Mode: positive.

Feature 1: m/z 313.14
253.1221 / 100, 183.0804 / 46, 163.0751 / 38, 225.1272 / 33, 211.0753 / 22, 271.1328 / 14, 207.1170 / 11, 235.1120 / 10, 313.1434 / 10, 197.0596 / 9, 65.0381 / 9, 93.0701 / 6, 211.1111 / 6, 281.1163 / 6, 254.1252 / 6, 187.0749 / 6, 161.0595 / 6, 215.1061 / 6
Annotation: Low-mass fragments fit 93.0701 C7H9+, 65.0381 C5H5+. No formula scored well. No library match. Retention 4.4 min.

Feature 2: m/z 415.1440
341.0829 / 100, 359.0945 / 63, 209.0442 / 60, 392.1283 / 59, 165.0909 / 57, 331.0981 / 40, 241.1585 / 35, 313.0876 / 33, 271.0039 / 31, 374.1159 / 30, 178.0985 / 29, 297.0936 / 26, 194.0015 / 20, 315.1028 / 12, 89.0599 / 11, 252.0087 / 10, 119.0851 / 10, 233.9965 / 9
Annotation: Low-mass fragments fit 119.0851 C9H11+, 89.0599 C4H9O2+. No formula scored well. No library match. Retention 4.7 min.

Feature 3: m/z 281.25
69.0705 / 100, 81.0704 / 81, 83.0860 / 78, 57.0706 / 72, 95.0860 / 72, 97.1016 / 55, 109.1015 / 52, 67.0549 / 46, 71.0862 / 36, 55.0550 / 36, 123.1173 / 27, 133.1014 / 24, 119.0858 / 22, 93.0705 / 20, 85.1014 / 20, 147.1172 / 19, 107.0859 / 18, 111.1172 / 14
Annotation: Low-mass fragments fit 93.0705 C7H9+, 83.0860 C6H11+, 81.0704 C6H9+, 71.0862 C5H11+, 69.0705 C5H9+, 67.0549 C5H7+, 55.0550 C4H7+. No formula scored well. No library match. Retention 5.2 min.

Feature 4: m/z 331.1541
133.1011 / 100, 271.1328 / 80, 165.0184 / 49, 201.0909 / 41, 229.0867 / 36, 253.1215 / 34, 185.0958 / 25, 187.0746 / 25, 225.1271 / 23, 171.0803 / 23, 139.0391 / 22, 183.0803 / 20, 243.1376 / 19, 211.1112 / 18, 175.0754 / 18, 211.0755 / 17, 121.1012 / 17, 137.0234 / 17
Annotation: Low-mass fragments fit 139.0391 C7H7O3+, 133.1011 C10H13+. No formula scored well. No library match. Retention 4.4 min.

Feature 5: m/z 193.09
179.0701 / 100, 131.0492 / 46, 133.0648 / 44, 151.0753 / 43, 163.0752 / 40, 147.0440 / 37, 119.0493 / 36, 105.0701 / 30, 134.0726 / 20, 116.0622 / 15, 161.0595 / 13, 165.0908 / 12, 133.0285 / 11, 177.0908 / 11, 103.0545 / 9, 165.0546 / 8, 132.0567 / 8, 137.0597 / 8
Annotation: No formula scored well. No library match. Retention 4.5 min.

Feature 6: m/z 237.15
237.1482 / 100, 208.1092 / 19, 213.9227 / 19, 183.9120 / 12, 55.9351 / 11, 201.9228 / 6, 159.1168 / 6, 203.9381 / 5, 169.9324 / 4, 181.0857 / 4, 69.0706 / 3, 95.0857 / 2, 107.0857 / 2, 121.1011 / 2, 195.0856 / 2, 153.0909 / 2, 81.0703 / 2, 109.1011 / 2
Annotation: Low-mass fragments fit 159.1168 C12H15+, 109.1011 C8H13+, 107.0857 C8H11+, 95.0857 C7H11+, 81.0703 C6H9+, 69.0706 C5H9+. No formula scored well. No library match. Retention 5.1 min.

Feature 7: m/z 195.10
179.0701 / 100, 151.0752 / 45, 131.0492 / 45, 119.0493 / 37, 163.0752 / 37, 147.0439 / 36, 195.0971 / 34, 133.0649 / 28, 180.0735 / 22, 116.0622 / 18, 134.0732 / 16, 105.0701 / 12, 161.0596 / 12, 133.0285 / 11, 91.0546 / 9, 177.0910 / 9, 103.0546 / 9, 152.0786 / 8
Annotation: Low-mass fragments fit 105.0701 C8H9+, 103.0546 C8H7+, 91.0546 C7H7+. No formula scored well. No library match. Retention 4.5 min.

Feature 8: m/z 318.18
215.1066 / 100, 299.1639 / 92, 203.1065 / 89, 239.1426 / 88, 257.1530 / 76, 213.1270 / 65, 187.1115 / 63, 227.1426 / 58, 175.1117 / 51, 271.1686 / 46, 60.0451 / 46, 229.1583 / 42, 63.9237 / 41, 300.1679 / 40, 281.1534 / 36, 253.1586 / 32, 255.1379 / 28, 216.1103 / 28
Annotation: Low-mass fragments fit 60.0451 C2H6NO+. No formula scored well. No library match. Retention 4.8 min.

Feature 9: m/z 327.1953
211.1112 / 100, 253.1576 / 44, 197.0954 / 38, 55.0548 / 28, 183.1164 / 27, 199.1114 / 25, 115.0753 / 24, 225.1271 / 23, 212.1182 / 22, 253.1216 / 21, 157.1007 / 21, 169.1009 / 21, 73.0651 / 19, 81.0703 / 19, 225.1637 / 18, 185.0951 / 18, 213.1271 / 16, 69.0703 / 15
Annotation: Low-mass fragments fit 169.1009 C13H13+, 157.1007 C12H13+, 115.0753 C6H11O2+, 81.0703 C6H9+, 73.0651 C4H9O+, 69.0703 C5H9+, 55.0548 C4H7+. No formula scored well. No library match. Retention 4.8 min.

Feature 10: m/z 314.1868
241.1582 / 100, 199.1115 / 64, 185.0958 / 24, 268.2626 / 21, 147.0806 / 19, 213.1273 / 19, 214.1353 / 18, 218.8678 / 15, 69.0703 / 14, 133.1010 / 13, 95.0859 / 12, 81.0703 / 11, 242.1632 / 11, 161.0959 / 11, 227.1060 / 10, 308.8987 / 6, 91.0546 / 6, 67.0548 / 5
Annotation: Low-mass fragments fit 133.1010 C10H13+, 95.0859 C7H11+, 91.0546 C7H7+, 81.0703 C6H9+, 69.0703 C5H9+, 67.0548 C5H7+. No formula scored well. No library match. Retention 5.1 min.

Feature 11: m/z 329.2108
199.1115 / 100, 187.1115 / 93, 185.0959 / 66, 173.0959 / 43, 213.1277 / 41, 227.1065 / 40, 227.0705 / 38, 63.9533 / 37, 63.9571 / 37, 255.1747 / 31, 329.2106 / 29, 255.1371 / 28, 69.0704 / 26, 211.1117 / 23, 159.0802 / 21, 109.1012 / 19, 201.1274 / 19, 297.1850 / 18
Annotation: Low-mass fragments fit 109.1012 C8H13+, 69.0704 C5H9+. No formula scored well. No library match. Retention 5.0 min.

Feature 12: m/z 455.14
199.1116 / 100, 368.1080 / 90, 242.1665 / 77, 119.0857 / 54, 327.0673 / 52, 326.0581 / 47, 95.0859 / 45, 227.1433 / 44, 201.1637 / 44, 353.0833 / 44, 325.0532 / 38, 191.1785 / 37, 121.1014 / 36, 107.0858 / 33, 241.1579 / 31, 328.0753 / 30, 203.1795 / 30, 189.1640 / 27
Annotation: Low-mass fragments fit 119.0857 C9H11+, 107.0858 C8H11+, 95.0859 C7H11+. No formula scored well. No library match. Retention 5.0 min.

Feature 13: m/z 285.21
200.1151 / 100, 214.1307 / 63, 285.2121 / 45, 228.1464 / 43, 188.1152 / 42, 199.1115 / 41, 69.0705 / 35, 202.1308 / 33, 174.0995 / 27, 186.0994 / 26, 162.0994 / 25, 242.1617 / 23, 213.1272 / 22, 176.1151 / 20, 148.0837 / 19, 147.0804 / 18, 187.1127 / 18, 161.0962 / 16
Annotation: Low-mass fragments fit 69.0705 C5H9+. No formula scored well. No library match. Retention 5.2 min.

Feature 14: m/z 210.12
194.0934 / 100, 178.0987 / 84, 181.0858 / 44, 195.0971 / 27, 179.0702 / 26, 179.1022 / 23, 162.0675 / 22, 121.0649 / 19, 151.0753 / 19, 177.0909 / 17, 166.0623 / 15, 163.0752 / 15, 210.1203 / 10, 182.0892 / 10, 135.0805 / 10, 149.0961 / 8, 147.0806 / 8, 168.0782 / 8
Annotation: The ion is C12H17O3+. The selected precursor is its M+1 isotope peak. Retention 4.5 min.

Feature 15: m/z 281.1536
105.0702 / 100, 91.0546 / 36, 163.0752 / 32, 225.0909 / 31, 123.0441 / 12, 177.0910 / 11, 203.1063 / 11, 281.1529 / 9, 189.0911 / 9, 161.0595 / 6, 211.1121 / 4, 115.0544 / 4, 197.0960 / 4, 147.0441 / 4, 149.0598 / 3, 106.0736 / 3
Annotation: Low-mass fragments fit 123.0441 C7H7O2+, 105.0702 C8H9+, 91.0546 C7H7+. Often a marker: 91.0546 (benzyl or tropylium); isomers are possible. No formula scored well. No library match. Retention 4.5 min.

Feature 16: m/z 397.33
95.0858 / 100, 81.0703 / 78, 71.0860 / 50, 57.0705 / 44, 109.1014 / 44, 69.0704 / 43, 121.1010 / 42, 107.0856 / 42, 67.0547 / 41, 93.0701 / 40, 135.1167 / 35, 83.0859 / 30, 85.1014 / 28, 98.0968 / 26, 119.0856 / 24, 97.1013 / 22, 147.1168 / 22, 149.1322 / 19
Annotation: Low-mass fragments fit 149.1322 C11H17+, 147.1168 C11H15+, 135.1167 C10H15+, 119.0856 C9H11+, 109.1014 C8H13+, 107.0856 C8H11+, 98.0968 C6H12N+, 97.1013 C7H13+, 95.0858 C7H11+, 93.0701 C7H9+, 85.1014 C6H13+, 83.0859 C6H11+, 81.0703 C6H9+, 71.0860 C5H11+, 69.0704 C5H9+, 67.0547 C5H7+, 57.0705 C4H9+. No formula scored well. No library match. Retention 4.9 min.

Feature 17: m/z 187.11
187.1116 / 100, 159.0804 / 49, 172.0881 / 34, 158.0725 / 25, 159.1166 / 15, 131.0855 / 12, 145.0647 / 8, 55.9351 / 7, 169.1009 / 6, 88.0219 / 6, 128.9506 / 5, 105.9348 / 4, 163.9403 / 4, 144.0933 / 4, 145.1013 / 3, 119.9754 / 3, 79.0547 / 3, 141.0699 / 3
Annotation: Low-mass fragments fit 169.1009 C13H13+, 159.1166 C12H15+, 145.1013 C11H13+, 141.0699 C11H9+, 131.0855 C10H11+, 79.0547 C6H7+. No formula scored well. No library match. Retention 5.2 min.

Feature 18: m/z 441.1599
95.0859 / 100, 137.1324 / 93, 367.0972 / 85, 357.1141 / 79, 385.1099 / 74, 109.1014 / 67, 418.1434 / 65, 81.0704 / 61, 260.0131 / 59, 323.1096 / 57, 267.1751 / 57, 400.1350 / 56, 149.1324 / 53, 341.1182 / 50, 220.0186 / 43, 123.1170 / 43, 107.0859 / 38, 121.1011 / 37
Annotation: Low-mass fragments fit 149.1324 C11H17+, 137.1324 C10H17+, 123.1170 C9H15+, 109.1014 C8H13+, 107.0859 C8H11+, 95.0859 C7H11+, 81.0704 C6H9+. No formula scored well. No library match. Retention 5.2 min.

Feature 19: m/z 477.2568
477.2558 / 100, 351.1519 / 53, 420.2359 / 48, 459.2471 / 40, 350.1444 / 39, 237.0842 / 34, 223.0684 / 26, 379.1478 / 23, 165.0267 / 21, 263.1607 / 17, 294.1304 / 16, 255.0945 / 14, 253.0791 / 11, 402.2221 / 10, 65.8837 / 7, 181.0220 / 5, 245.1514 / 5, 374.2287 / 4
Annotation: No formula scored well. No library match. Retention 4.6 min.

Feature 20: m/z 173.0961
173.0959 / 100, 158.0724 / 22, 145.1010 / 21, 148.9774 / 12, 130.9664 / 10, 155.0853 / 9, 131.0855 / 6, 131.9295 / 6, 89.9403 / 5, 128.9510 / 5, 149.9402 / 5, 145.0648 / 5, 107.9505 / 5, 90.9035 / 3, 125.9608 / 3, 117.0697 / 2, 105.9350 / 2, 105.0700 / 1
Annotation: Low-mass fragments fit 155.0853 C12H11+, 145.1010 C11H13+, 131.0855 C10H11+, 117.0697 C9H9+, 105.0700 C8H9+. No formula scored well. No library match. Retention 4.6 min.

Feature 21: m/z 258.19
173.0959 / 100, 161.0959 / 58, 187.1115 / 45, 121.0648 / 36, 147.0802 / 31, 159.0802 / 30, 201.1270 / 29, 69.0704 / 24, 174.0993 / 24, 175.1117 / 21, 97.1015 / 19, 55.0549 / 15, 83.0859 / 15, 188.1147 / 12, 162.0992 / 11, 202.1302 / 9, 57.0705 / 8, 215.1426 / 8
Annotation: Low-mass fragments fit 97.1015 C7H13+, 83.0859 C6H11+, 69.0704 C5H9+, 57.0705 C4H9+, 55.0549 C4H7+. No formula scored well. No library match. Retention 4.6 min.

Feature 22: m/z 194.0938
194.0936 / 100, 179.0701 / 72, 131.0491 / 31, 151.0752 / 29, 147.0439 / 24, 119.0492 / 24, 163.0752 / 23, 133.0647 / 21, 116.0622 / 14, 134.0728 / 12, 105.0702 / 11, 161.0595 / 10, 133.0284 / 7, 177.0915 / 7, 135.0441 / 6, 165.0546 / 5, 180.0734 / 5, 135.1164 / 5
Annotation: Probably not a sample metabolite as such: calcium adduct ion, CaC5H18N2O3+. Retention 4.5 min.

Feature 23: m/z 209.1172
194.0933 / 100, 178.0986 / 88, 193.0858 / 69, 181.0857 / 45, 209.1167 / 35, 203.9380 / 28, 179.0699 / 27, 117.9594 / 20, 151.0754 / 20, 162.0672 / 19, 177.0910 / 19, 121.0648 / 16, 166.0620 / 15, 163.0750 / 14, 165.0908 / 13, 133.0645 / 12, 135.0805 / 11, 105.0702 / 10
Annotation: Low-mass fragments fit 135.0805 C9H11O+, 121.0648 C8H9O+, 105.0702 C8H9+. No formula scored well. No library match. Retention 4.5 min.

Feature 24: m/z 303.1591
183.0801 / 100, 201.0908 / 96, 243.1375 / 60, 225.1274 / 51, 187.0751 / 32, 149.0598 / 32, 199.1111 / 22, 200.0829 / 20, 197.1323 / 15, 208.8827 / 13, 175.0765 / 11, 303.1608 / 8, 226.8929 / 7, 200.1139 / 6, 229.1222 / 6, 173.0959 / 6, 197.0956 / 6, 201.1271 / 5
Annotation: No formula scored well. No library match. Retention 4.4 min.

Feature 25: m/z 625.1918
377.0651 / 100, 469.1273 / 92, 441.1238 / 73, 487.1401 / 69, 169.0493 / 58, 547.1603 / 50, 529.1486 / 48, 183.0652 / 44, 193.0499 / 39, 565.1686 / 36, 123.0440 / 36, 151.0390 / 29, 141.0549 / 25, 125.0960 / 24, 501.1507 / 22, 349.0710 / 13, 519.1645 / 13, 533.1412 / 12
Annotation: Low-mass fragments fit 141.0549 C7H9O3+, 125.0960 C8H13O+, 123.0440 C7H7O2+. No formula scored well. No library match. Retention 5.0 min.

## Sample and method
Organism or sample type: Euphorbiaceae
Mass spectrometer: Q-Exactive Plus
Study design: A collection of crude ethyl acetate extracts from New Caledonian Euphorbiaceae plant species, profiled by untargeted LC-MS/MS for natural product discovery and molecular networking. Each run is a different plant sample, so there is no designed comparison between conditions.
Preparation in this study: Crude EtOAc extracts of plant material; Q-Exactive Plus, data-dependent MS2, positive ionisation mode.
Extract: ethyl acetate
Method: Q-Exactive Plus, ddMS2, positive mode
Setting: New Caledonia
Material: plant crude extract
Data set: New Caledonian Euphorbiaceae part1
Keywords: euphorbiaceae, new-caledonia
